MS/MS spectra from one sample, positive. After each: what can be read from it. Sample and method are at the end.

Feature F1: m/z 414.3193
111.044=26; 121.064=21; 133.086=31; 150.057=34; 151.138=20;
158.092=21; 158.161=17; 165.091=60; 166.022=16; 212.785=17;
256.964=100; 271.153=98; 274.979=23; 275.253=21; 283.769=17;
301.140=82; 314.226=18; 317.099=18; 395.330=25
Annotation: By mass alone: 165.091 C10H13O2+, 158.092 C6H12N3O2+, 133.086 C6H13O3+, 121.064 C8H9O+, 111.044 C6H7O2+. Retention 418 s.

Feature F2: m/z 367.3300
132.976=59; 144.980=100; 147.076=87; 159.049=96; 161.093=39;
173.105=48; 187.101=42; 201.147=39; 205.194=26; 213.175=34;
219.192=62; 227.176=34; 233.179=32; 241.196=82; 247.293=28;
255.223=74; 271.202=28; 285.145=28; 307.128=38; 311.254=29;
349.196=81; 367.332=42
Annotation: By mass alone: 147.076 C5H11N2O3+. Retention 1521 s.

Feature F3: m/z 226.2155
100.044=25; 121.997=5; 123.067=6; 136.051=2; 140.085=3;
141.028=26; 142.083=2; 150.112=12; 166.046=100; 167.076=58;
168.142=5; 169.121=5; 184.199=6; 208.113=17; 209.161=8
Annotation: Not annotated. Retention 2038 s.

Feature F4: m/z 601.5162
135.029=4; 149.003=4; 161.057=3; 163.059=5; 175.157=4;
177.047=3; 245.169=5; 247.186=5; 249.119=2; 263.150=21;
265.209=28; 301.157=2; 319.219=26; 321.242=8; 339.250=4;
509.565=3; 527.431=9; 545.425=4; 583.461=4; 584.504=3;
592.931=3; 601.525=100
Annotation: By mass alone: 163.059 C6H11O5+, 135.029 C5H3N4O+. Retention 898 s.

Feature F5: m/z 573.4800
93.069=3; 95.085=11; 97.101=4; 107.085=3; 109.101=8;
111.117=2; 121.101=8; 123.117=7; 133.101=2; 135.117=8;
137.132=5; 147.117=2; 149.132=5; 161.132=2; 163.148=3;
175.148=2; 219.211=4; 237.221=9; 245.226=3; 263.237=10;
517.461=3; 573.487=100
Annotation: By mass alone: 163.148 C12H19+, 161.132 C12H17+, 149.132 C11H17+, 147.117 C11H15+, 137.132 C10H17+, 135.117 C10H15+, 133.101 C10H13+, 123.117 C9H15+, 121.101 C9H13+, 111.117 C8H15+, 109.101 C8H13+, 107.085 C8H11+, 97.101 C7H13+, 95.085 C7H11+, 93.069 C7H9+. Retention 1625 s.

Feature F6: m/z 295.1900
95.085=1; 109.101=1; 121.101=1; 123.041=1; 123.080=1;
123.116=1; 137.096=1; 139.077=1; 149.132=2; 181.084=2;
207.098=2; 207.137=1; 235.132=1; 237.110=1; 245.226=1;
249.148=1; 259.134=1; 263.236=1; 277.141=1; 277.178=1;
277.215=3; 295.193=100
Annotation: Mass differences fit C2H6O to 249.148. By mass alone: 149.132 C11H17+, 137.096 C9H13O+, 123.116 C9H15+, 123.080 C8H11O+, 121.101 C9H13+, 109.101 C8H13+, 95.085 C7H11+. Retention 549 s.

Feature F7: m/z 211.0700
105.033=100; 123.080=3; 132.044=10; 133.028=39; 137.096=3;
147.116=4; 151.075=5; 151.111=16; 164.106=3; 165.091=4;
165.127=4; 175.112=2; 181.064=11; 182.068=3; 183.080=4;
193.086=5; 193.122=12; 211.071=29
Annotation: Candidate ion formulas, none certain: C9H11N2O4+ (50% of fragment height). If right, neutral C9H10N2O4, [M+H]+. If C9H11N2O4+: assigned ions: 133.028 C8H5O2+, 132.044 C8H6NO+, 105.033 C7H5O+. Retention 259 s.

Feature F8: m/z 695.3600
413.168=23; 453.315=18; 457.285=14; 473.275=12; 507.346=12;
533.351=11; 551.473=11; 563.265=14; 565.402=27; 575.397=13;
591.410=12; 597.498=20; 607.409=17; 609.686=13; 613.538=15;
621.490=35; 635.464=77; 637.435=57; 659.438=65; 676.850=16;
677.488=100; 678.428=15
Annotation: Best ion formula, uncertain: C36H55O13+. Retention 564 s.

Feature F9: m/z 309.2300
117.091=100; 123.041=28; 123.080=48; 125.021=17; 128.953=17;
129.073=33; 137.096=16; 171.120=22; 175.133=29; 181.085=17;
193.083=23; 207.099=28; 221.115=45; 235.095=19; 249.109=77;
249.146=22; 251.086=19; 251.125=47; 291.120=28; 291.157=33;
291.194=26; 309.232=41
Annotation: By mass alone: 117.091 C6H13O2+. Retention 180 s.

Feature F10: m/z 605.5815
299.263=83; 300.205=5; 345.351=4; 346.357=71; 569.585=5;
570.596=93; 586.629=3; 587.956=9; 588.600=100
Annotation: Reads as inorganic or metal-containing ion. Estimated probability 0.80. Retention 1346 s.

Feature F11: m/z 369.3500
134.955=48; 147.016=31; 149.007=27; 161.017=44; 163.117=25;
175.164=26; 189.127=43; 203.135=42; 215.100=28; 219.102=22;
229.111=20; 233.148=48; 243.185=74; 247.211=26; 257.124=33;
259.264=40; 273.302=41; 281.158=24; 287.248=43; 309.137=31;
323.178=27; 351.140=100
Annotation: Ion formula C27H45+; adduct and structure open. This scan alone may not settle the call. Much of the strong signal is not assigned to this ion. Retention 88 s.

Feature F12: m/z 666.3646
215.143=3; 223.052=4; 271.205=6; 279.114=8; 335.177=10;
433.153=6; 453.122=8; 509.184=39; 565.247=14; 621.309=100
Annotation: Mass differences fit C2H7N to 621.309. Candidate ion formulas, none certain: C35H58NO7P2+ (100% of fragment height). Retention 719 s.

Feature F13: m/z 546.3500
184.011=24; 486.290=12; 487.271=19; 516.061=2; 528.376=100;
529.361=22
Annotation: Best ion formula, uncertain: C26H54NNaO7P+. Much of the strong signal is not assigned to this ion. Retention 452 s.

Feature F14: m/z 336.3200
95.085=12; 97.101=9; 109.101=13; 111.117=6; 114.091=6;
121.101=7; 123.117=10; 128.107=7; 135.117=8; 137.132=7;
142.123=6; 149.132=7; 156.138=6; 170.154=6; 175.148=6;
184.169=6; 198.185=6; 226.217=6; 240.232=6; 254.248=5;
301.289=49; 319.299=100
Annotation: By mass alone: 135.117 C10H15+, 128.107 C7H14NO+, 123.117 C9H15+, 121.101 C9H13+, 114.091 C6H12NO+, 111.117 C8H15+, 109.101 C8H13+, 97.101 C7H13+, 95.085 C7H11+. Retention 708 s.

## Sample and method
Mass spectrometer: LTQ Velos ETD
Method: LC-MS/MS lipidomics, positive mode
Run type: pooled QC
Title: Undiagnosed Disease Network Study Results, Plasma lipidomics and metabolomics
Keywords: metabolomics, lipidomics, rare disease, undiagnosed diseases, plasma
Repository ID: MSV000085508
